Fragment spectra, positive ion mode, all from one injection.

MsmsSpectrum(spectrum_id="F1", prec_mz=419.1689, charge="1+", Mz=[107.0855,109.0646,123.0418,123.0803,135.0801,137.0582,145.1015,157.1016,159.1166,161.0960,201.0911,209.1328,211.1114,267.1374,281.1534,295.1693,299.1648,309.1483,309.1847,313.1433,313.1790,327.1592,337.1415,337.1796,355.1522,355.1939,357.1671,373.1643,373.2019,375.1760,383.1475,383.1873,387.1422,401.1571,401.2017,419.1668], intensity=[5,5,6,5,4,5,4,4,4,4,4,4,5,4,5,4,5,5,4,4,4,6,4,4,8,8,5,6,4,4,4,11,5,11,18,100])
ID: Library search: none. No formula scored well. Mass differences fit CH4O to 387.1422, 2 H2O to 383.1475, CH2O2 to 373.1643, CH2O2 + H2O to 355.1522. Low-mass fragments fit 159.1166 C12H15+, 157.1016 C12H13+, 145.1015 C11H13+, 135.0801 C9H11O+, 109.0646 C7H9O+, 107.0855 C8H11+. Eluted at 400 s.

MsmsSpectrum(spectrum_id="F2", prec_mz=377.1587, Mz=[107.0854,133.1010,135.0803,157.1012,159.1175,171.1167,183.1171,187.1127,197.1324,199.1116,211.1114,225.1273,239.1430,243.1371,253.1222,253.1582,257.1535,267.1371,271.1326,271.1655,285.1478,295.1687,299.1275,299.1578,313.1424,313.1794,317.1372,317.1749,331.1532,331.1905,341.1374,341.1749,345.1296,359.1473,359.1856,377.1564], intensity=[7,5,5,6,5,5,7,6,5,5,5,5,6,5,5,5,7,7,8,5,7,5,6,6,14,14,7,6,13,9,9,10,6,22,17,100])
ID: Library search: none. No formula scored well. Mass differences fit H2O to 359.1473, 2 H2O to 341.1374, CH2O2 to 331.1532, CH2O2 + H2O to 313.1424. Low-mass fragments fit 171.1167 C13H15+, 157.1012 C12H13+, 135.0803 C9H11O+, 133.1010 C10H13+, 107.0854 C8H11+. Eluted at 401 s.

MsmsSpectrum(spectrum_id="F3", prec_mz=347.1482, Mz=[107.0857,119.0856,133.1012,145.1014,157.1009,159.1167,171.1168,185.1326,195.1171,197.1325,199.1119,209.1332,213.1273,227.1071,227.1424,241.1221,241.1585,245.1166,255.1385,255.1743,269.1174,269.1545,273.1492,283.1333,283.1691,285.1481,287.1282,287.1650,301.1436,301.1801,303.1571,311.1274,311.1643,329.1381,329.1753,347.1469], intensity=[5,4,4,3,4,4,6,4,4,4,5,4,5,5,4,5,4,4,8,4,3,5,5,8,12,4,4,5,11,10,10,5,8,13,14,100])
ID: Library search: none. No formula scored well. Mass differences fit H2O to 329.1381, CH2O2 to 301.1436, CH2O2 + H2O to 283.1333, C6H8O6 to 171.1168. Low-mass fragments fit 171.1168 C13H15+, 159.1167 C12H15+, 157.1009 C12H13+, 145.1014 C11H13+, 133.1012 C10H13+, 119.0856 C9H11+, 107.0857 C8H11+. Eluted at 402 s.

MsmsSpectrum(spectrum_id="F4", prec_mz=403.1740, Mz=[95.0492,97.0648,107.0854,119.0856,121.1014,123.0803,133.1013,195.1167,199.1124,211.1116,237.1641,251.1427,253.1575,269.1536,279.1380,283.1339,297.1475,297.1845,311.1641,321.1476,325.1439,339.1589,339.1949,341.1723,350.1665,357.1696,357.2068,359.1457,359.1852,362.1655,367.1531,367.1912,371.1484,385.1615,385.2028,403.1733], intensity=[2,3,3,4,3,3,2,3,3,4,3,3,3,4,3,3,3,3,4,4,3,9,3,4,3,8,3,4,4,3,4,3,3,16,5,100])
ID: Ion formula probably C22H27O7+. A better scan would help confirm this. Eluted at 402 s.

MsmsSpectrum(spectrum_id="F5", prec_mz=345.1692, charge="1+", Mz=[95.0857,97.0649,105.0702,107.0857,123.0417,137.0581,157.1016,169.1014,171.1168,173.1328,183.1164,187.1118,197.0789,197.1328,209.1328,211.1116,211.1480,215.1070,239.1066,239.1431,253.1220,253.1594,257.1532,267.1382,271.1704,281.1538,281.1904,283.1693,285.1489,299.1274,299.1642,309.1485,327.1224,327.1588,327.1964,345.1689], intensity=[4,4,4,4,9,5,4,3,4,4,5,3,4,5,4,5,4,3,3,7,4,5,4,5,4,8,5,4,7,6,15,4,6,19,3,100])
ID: Fragment formulas: 327.1588 C20H23O4+, 299.1642 C19H23O3+, 281.1538 C19H21O2+, 239.1431 C17H19O+. Ion formula probably C20H25O5+. Eluted at 407 s.

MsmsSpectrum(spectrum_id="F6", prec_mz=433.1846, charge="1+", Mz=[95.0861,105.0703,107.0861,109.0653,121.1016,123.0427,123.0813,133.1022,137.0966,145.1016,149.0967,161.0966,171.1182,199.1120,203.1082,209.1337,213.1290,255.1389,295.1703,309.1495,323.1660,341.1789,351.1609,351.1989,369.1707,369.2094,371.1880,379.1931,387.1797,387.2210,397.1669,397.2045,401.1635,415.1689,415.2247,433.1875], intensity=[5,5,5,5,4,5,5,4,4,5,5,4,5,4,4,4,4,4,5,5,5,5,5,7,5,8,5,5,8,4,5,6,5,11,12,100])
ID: Ion formula probably C23H29O8+. A better scan would help confirm this. Eluted at 408 s.

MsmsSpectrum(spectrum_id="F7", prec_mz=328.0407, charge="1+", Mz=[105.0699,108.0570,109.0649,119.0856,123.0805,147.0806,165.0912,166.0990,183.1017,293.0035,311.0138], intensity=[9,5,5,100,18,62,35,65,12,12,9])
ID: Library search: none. Ranked ion formulas (unconfirmed): C14H15ClNO4S+, score 0.42. Mass differences fit H2O + NH3 to 293.0035. Low-mass fragments fit 119.0856 C9H11+, 105.0699 C8H9+. Eluted at 415 s.

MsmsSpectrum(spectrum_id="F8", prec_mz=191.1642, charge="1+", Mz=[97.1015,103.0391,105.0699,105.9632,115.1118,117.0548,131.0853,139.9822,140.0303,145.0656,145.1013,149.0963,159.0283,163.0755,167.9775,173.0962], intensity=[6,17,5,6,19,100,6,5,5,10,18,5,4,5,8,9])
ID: Assigned ions: 115.1118 C7H15O+, 97.1015 C7H13+. Ion formula probably C10H23O3+. Much of the strong signal is not assigned to this ion. Eluted at 416 s.

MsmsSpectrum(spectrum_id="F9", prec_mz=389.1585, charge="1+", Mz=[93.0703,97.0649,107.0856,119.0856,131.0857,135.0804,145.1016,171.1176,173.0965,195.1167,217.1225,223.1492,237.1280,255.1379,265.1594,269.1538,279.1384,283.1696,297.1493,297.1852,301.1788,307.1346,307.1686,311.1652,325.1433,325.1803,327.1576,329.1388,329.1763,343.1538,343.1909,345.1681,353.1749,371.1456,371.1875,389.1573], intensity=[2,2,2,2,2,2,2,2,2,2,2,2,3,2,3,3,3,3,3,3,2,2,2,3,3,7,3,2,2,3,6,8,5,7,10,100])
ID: Assigned ions: 371.1456 C19H24NaO6+, 345.1681 C18H26NaO5+, 297.1493 C19H21O3+, 269.1538 C18H21O2+. Ion formula probably C19H26NaO7+. Eluted at 422 s.

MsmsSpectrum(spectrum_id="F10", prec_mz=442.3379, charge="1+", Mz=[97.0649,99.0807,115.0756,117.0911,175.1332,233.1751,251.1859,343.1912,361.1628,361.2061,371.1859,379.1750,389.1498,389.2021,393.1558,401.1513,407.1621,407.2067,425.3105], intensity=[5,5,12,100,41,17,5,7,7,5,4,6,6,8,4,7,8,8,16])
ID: Likely PPG (7), CC(O)COC(C)COC(C)COC(C)COC(C)COC(C)COC(C)CO (C21H44O8, [M+NH4]+). Likely class: Organooxygen compounds. Eluted at 426 s.
Structure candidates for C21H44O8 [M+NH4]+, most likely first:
PPG (7), CC(O)COC(C)COC(C)COC(C)COC(C)COC(C)COC(C)CO, p=0.71
CC(O)COCC(C)OCC(C)OCC(C)OCC(C)OCC(C)OCC(C)O, p=0.04
none of these, p=0.25

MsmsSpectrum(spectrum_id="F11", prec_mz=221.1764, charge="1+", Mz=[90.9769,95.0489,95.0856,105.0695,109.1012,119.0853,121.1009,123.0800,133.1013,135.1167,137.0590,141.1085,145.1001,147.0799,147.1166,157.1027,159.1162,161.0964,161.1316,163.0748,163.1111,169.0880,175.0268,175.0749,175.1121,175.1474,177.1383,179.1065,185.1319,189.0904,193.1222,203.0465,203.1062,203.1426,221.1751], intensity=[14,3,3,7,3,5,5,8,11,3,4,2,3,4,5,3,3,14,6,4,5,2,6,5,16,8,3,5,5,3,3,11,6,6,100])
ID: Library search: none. No formula scored well. Low-mass fragments fit 147.1166 C11H15+. Eluted at 429 s.

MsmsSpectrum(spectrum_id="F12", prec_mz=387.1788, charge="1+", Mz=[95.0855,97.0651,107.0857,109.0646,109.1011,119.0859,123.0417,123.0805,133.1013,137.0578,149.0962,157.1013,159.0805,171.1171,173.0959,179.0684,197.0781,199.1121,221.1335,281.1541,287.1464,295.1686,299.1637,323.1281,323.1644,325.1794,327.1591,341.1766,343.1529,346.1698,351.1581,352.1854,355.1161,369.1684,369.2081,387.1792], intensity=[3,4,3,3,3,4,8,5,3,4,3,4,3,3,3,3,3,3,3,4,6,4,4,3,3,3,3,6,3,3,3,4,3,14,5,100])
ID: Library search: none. No formula scored well. Mass differences fit H2O to 369.1684, 2 H2O to 351.1581. Low-mass fragments fit 157.1013 C12H13+, 149.0962 C10H13O+, 133.1013 C10H13+, 119.0859 C9H11+, 109.1011 C8H13+, 107.0857 C8H11+, 97.0651 C6H9O+, 95.0855 C7H11+. Eluted at 429 s.

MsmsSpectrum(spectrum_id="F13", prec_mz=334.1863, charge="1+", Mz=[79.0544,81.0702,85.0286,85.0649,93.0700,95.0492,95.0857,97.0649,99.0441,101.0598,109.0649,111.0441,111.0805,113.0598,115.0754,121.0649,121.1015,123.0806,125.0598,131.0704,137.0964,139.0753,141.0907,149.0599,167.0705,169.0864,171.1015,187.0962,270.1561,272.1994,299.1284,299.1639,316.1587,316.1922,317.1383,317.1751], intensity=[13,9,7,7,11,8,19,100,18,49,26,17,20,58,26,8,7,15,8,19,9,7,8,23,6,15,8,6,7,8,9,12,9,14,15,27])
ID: Fragments: 115.0754 C6H11O2+, 113.0598 C6H9O2+, 101.0598 C5H9O2+, 97.0649 C6H9O+. Ion formula probably C15H28NO7+. Eluted at 430 s.

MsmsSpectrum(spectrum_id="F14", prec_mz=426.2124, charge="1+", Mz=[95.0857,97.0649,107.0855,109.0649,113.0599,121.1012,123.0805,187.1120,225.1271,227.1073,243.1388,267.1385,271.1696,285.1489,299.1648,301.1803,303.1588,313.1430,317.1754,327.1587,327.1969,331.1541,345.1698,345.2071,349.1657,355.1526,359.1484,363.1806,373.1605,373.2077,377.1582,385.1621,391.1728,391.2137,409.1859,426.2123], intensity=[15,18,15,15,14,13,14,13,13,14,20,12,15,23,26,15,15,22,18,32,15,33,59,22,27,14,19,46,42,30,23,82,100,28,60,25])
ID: Peaks explained: 409.1859 C21H29O8+, 345.1698 C20H25O5+. Ion C21H32NO8+, likely [M+NH4]+ of C21H28O8; structure open. Eluted at 435 s.

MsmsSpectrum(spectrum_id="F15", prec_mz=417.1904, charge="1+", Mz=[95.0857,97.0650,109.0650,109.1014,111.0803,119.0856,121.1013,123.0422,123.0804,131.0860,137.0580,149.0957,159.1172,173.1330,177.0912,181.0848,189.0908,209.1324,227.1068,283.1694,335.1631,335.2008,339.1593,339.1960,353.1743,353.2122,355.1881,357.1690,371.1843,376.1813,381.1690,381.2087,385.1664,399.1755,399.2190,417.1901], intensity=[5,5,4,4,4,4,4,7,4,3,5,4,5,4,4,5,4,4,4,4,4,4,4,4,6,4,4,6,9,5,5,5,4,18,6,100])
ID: Assigned ions: 357.1690 C21H25O5+, 353.1743 C22H25O4+. Ion formula C23H29O7+; adduct and structure open. Eluted at 436 s.

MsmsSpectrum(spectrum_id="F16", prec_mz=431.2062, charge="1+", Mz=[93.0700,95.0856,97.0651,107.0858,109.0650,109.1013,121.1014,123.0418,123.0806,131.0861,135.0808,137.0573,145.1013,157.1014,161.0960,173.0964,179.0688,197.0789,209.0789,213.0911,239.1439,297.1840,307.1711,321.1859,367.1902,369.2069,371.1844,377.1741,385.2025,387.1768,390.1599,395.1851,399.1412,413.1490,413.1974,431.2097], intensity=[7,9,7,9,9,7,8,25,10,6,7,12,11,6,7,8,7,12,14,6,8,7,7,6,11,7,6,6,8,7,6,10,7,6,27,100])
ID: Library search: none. No formula scored well. Mass differences fit 2 H2O to 395.1851, 3 H2O to 377.1741, C2H4O2 to 371.1844, CH2O2 + H2O to 367.1902. Low-mass fragments fit 145.1013 C11H13+, 135.0808 C9H11O+, 121.1014 C9H13+, 109.1013 C8H13+, 109.0650 C7H9O+, 107.0858 C8H11+, 97.0651 C6H9O+, 95.0856 C7H11+. Eluted at 439 s.

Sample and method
Source given for the study: environmental samples
Acquired on: Q Exactive
Preparation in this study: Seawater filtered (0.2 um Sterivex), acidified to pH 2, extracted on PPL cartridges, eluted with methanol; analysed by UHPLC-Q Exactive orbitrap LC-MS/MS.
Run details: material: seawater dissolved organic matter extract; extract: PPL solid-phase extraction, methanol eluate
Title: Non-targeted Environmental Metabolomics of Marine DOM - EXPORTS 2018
